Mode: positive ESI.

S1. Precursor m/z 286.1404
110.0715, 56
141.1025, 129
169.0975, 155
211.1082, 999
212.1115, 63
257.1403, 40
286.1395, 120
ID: C12H20N3O5+; most likely C12H19N3O5 as [M+H]+. No structure assigned. (p = 0.75). It comes off at 1.0 min.
Peak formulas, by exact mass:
286.1395 precursor
211.1082 C10H15N2O3+ (loss of C2H5NO2)
169.0975 C8H13N2O2+
141.1025 C7H13N2O+
110.0715 C5H8N3+

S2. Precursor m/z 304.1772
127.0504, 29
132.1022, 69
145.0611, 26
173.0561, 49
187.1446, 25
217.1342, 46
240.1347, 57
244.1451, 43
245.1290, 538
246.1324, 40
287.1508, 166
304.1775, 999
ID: [M+H]+ of C15H21N5O2; a weak lead is N=C(N)NCCCC1NC(=O)C(Cc2ccccc2)NC1=O or something close to it. Class: Carboxylic acids and derivatives. (p = 0.63). It comes off at 1.0 min.
Peak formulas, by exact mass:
304.1775 precursor
287.1508 C15H19N4O2+ (loss of NH3)
245.1290 C14H17N2O2+ (loss of CH5N3)
244.1451 C14H18N3O+ (loss of CH4N2O)
217.1342 C13H17N2O+ (loss of C2H5N3O)
187.1446 C9H19N2O2+
132.1022 C6H14NO2+
127.0504 C5H7N2O2+
Chance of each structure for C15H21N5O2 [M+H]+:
63% N=C(N)NCCCC1NC(=O)C(Cc2ccccc2)NC1=O
37% not listed

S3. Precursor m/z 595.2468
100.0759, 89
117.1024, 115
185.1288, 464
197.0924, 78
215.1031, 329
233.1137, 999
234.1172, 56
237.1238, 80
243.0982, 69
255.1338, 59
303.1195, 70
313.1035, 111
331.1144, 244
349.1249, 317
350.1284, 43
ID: Formula candidates: C23H39N4O14+ (94% of fragment height). Fragments with one fitting formula: 117.1024 C5H13N2O+, 100.0759 C5H10NO+. It comes off at 1.0 min.

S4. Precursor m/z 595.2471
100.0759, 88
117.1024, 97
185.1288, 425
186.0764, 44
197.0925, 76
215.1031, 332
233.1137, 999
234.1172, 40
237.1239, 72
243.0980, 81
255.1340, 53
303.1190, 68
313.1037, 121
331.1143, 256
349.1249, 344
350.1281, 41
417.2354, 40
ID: Formula candidates: C23H39N4O14+ (95% of fragment height). Fragments with one fitting formula: 117.1024 C5H13N2O+, 100.0759 C5H10NO+. It comes off at 1.1 min.

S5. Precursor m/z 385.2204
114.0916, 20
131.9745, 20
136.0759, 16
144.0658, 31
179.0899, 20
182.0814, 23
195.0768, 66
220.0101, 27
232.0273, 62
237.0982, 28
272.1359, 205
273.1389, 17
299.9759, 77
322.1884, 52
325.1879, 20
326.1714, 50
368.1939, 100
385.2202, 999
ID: Losses from the precursor: NH3 to 368.1939. Fragments with one fitting formula: 144.0658 C6H10NO3+, 136.0759 C8H10NO+, 114.0916 C6H12NO+. It comes off at 1.1 min.

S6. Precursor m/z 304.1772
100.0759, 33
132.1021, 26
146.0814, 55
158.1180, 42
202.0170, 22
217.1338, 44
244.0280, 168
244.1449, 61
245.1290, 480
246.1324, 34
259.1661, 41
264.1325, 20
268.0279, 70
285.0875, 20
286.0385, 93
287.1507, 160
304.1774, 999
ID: Likely N=C(N)NCCCC1NC(=O)C(Cc2ccccc2)NC1=O or a close isomer (C15H21N5O2, [M+H]+). Class: Carboxylic acids and derivatives. This scan alone may not settle the call. (p = 0.70). It comes off at 1.2 min.
Peak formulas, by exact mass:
304.1774 precursor
287.1507 C15H19N4O2+ (loss of NH3)
245.1290 C14H17N2O2+ (loss of CH5N3)
244.1449 C14H18N3O+ (loss of CH4N2O)
217.1338 C13H17N2O+ (loss of C2H5N3O)
158.1180 C8H16NO2+
132.1021 C6H14NO2+
100.0759 C5H10NO+
Chance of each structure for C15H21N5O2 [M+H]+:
70% N=C(N)NCCCC1NC(=O)C(Cc2ccccc2)NC1=O
30% not listed

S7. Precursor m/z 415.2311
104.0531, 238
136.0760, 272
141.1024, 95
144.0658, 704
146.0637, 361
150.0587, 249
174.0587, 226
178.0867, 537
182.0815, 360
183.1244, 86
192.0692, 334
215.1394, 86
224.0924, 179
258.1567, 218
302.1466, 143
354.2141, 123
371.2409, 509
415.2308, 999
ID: Losses from the precursor: CO2 to 371.2409. Fragments with one fitting formula: 144.0658 C6H10NO3+, 141.1024 C7H13N2O+, 136.0760 C8H10NO+. It comes off at 1.2 min.

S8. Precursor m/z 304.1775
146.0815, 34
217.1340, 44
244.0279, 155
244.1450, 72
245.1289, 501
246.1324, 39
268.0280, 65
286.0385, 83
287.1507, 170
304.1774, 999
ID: [M+H]+ of C15H21N5O2; a weak lead is N=C(N)NCCCC1NC(=O)C(Cc2ccccc2)NC1=O or something close to it. This scan alone may not settle the call. (p = 0.54). It comes off at 1.3 min.
Peak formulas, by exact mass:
304.1774 precursor
287.1507 C15H19N4O2+ (loss of NH3)
245.1289 C14H17N2O2+ (loss of CH5N3)
244.1450 C14H18N3O+ (loss of CH4N2O)
217.1340 C13H17N2O+ (loss of C2H5N3O)
Chance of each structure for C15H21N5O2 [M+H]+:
54% N=C(N)NCCCC1NC(=O)C(Cc2ccccc2)NC1=O
46% not listed

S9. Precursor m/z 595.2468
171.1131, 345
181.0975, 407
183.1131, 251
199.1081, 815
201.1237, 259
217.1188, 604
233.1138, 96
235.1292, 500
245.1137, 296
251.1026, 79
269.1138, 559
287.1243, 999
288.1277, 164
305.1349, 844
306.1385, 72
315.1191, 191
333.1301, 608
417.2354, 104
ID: Formula candidates: C23H39N4O14+ (98% of fragment height). Fragments with one fitting formula: 171.1131 C8H15N2O2+. It comes off at 1.3 min.

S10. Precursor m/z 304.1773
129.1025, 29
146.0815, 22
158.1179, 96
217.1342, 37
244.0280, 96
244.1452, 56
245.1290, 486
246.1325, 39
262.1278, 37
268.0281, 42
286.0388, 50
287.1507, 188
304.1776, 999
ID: [M+H]+ of C15H21N5O2; a weak lead is N=C(N)NCCCC1NC(=O)C(Cc2ccccc2)NC1=O or something close to it. Class: Carboxylic acids and derivatives. (p = 0.62). It comes off at 1.4 min.
Peak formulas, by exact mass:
304.1776 precursor
287.1507 C15H19N4O2+ (loss of NH3)
245.1290 C14H17N2O2+ (loss of CH5N3)
244.1452 C14H18N3O+ (loss of CH4N2O)
217.1342 C13H17N2O+ (loss of C2H5N3O)
158.1179 C8H16NO2+
129.1025 C6H13N2O+
Chance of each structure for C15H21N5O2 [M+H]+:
62% N=C(N)NCCCC1NC(=O)C(Cc2ccccc2)NC1=O
38% not listed

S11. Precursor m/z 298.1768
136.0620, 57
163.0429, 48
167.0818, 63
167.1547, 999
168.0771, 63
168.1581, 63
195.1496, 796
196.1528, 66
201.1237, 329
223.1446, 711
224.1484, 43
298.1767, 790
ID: Best ion formula, uncertain: C14H24N3O4+. (p = 0.52). It comes off at 1.4 min.
Peak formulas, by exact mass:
298.1767 precursor
223.1446 C12H19N2O2+ (loss of C2H5NO2)
201.1237 C9H17N2O3+ (loss of C5H7NO)
195.1496 C11H19N2O+
168.0771 C7H10N3O2+
167.1547 C10H19N2+
167.0818 C8H11N2O2+

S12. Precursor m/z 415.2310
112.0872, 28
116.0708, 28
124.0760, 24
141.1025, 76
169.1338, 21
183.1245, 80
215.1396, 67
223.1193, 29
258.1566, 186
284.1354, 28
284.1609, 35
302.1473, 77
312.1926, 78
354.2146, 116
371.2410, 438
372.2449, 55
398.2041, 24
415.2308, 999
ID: Formula candidates: C17H31N6O6+ (92% of fragment height). Losses from the precursor: CO2 to 371.2410. Fragments with one fitting formula: 141.1025 C7H13N2O+, 124.0760 C7H10NO+, 116.0708 C5H10NO2+, 112.0872 C5H10N3+. It comes off at 1.4 min.

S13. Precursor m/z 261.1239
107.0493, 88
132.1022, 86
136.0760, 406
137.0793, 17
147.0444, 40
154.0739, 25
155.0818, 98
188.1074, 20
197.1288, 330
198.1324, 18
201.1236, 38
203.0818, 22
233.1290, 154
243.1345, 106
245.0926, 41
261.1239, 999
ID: [M+H]+ of C14H16N2O3; a weak lead is cyclo(tyrosyl-prolyl), O=C1NC(Cc2ccc(O)cc2)C(=O)N2CCCC12 or something close to it. Class: Carboxylic acids and derivatives. (p = 0.50). It comes off at 1.4 min.
Peak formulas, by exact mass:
261.1239 precursor
245.0926 C13H13N2O3+ (loss of CH4)
233.1290 C13H17N2O2+ (loss of CO)
203.0818 C11H11N2O2+ (loss of C3H6O)
188.1074 C12H14NO+ (loss of C2H3NO2)
155.0818 C7H11N2O2+
147.0444 C9H7O2+
136.0760 C8H10NO+
107.0493 C7H7O+
Chance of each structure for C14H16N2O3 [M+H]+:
50% cyclo(tyrosyl-prolyl), O=C1NC(Cc2ccc(O)cc2)C(=O)N2CCCC12
50% not listed

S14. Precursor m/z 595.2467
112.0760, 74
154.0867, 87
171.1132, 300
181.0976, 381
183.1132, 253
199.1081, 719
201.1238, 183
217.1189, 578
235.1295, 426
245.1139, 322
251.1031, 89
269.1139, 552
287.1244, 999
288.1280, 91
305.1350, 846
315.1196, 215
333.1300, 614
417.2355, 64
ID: Formula candidates: C23H39N4O14+ (100% of fragment height). Fragments with one fitting formula: 171.1132 C8H15N2O2+, 154.0867 C8H12NO2+, 112.0760 C6H10NO+. It comes off at 1.5 min.

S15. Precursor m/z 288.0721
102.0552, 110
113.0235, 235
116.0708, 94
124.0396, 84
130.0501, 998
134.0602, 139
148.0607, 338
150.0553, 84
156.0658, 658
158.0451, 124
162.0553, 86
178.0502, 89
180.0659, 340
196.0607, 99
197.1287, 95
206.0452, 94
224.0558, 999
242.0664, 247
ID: C11H14NO8+; most likely C11H13NO8 as [M+H]+. No structure assigned. Class: Carboxylic acids and derivatives. (p = 0.87). It comes off at 1.5 min.
Peak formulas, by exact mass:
242.0664 C10H12NO6+ (loss of CH2O2)
224.0558 C10H10NO5+ (loss of CH2O2 + H2O)
206.0452 C10H8NO4+ (loss of CH6O4)
196.0607 C9H10NO4+ (loss of C2H4O4)
180.0659 C9H10NO3+
178.0502 C9H8NO3+
162.0553 C9H8NO2+
158.0451 C6H8NO4+
156.0658 C7H10NO3+
150.0553 C8H8NO2+
148.0607 C5H10NO4+
134.0602 C8H8NO+
130.0501 C5H8NO3+
124.0396 C6H6NO2+
116.0708 C5H10NO2+
113.0235 C5H5O3+
102.0552 C4H8NO2+

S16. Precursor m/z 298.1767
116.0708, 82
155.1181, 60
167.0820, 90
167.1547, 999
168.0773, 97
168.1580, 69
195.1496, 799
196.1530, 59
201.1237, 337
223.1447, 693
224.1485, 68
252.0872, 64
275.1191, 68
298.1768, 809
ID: Best ion formula, uncertain: C14H24N3O4+. (p = 0.52). It comes off at 1.6 min.
Peak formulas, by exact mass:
298.1768 precursor
223.1447 C12H19N2O2+ (loss of C2H5NO2)
201.1237 C9H17N2O3+ (loss of C5H7NO)
195.1496 C11H19N2O+
168.0773 C7H10N3O2+
167.1547 C10H19N2+
167.0820 C8H11N2O2+
155.1181 C8H15N2O+
116.0708 C5H10NO2+

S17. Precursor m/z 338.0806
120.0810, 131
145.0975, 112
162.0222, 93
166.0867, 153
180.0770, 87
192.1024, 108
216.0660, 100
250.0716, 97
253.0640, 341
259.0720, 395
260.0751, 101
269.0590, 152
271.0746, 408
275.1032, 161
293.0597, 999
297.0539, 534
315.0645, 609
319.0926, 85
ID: Losses from the precursor: CH3NO to 293.0597. Fragments with one fitting formula: 166.0867 C9H12NO2+, 120.0810 C8H10N+. It comes off at 1.6 min.

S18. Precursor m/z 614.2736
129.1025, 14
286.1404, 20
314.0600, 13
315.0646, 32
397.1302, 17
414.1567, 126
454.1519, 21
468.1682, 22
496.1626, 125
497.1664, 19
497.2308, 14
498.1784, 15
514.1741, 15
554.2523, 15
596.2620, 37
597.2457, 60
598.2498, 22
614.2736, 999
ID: Formula candidates: C29H37FN7O7+ (92% of fragment height). Under C29H37FN7O7+: main product ions: 597.2457 C29H34FN6O7+, 596.2620 C29H35FN7O6+, 554.2523 C27H33FN7O5+, 514.1741 C24H25FN5O7+, 498.1784 C24H25FN5O6+, 496.1626 C24H23FN5O6+, 454.1519 C22H21FN5O5+, 397.1302 C20H18FN4O4+, 129.1025 C6H13N2O+. Losses from the precursor: NH3 to 597.2457, H2O to 596.2620, C2H4O2 to 554.2523. It comes off at 1.6 min.

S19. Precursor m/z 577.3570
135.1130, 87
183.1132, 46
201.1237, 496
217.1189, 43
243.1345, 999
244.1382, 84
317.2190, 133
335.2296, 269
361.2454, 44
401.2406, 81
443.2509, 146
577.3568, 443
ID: [M+H]+ of C25H48N6O9; a weak lead is CC(=O)N(O)CCCCCNC(=O)CCC(=O)N(O)CCCCCNC(=O)CCC(=O)NCCCCCN(O)O or something close to it. Class: Fatty Acyls. (p = 0.52). It comes off at 2.1 min.
Peak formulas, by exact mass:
577.3568 precursor
443.2509 C20H35N4O7+
401.2406 C18H33N4O6+
361.2454 C16H33N4O5+
335.2296 C14H31N4O5+
317.2190 C14H29N4O4+
243.1345 C11H19N2O4+
201.1237 C9H17N2O3+
183.1132 C9H15N2O2+
135.1130 C5H15N2O2+
Chance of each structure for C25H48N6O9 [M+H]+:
7% CC(=O)N(O)CCCCCNC(=O)CCC(=O)N(O)CCCCCNC(=O)CCC(=O)N(O)CCCC(O)CN (in silico)
7% CC(=O)N(O)CCCCCNC(=O)CCC(=O)N(O)CCCCCNC(=O)CCC(=O)NCCCCCN(O)O
3% CC(=O)N(O)CCCCCNC(=O)CCC(=O)N(O)CCCCCNC(=O)C(O)CC(=O)N(O)CCCCCN (in silico)
83% not listed

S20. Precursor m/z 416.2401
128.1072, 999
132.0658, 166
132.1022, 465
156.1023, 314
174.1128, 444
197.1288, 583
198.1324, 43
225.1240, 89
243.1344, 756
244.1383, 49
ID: C19H34N3O7+; most likely C19H33N3O7 as [M+H]+. No structure assigned. (p = 0.79). It comes off at 2.2 min.
Peak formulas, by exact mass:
243.1344 C11H19N2O4+
225.1240 C11H17N2O3+
197.1288 C10H17N2O2+
174.1128 C8H16NO3+
156.1023 C8H14NO2+
132.1022 C6H14NO2+
132.0658 C5H10NO3+
128.1072 C7H14NO+

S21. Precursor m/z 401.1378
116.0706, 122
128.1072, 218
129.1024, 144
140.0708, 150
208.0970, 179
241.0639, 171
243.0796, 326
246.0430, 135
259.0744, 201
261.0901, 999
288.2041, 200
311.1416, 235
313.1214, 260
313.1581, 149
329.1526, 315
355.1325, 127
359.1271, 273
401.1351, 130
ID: Likely iron adduct ion: FeC16H29N2O6+. (p = 0.79). It comes off at 2.2 min.

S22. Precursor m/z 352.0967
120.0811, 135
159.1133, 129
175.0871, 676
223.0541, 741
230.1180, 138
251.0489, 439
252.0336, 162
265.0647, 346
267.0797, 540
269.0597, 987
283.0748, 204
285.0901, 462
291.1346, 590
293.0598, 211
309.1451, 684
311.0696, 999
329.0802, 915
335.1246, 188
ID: Losses from the precursor: C5H7NO3 to 223.0541. Fragments with one fitting formula: 120.0811 C8H10N+. It comes off at 2.4 min.

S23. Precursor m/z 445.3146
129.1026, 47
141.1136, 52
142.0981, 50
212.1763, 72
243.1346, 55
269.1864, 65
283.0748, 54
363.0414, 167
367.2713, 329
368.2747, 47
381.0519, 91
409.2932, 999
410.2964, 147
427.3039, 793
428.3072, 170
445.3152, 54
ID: Losses from the precursor: H2O to 427.3039, 2 H2O to 409.2932. Fragments with one fitting formula: 141.1136 C6H13N4+. It comes off at 2.4 min.

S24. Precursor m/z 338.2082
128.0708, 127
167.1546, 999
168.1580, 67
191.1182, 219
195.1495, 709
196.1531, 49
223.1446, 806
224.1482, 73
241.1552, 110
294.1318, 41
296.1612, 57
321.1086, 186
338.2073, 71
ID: C17H28N3O4+; most likely C17H27N3O4 as [M+H]+. No structure assigned. Class: Carboxylic acids and derivatives. (p = 0.87). It comes off at 2.6 min.
Peak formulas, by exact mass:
338.2073 precursor
296.1612 C14H22N3O4+ (loss of C3H6)
241.1552 C12H21N2O3+ (loss of C5H7NO)
223.1446 C12H19N2O2+
195.1495 C11H19N2O+
191.1182 C11H15N2O+
167.1546 C10H19N2+
128.0708 C6H10NO2+

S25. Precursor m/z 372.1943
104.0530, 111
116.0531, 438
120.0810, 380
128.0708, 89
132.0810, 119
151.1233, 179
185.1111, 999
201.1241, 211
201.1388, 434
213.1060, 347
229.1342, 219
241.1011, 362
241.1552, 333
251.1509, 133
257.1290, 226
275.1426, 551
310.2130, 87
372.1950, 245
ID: Best ion formula, uncertain: C17H30N3O4S+. This scan alone may not settle the call. (p = 0.73). It comes off at 2.6 min.
Peak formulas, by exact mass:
372.1950 precursor
310.2130 C16H28N3O3+ (loss of CH2OS)
275.1426 C12H23N2O3S+ (loss of C5H7NO)
257.1290 C15H17N2O2+
251.1509 C14H21NO3+•
241.1552 C12H21N2O3+
241.1011 C11H17N2O2S+
229.1342 C14H17N2O+
213.1060 C10H17N2OS+
201.1388 C13H17N2+
201.1241 C9H17N2O3+
185.1111 C9H17N2S+
151.1233 C9H15N2+
132.0810 C9H10N+
128.0708 C6H10NO2+
120.0810 C8H10N+
116.0531 C5H10NS+
104.0530 C4H10NS+

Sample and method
Organism or sample type: Actinobacteria bacterium OV450
Instrument: Q Exactive
Strain: Actinobacteria bacterium OV450
Material: culture supernatant
Medium: R2A
Method: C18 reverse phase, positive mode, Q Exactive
Extract: methanol-water (1:1)
Data set: Populus trees 153 microbial isolates
Tags: Populus tree, Plant-microbiome
